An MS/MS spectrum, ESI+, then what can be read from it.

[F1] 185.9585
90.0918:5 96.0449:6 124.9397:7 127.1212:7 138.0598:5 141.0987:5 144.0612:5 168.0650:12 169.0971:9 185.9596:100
Unknown. RT 17 s.

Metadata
Organism: Mus musculus
Instrument: maXis
Preparation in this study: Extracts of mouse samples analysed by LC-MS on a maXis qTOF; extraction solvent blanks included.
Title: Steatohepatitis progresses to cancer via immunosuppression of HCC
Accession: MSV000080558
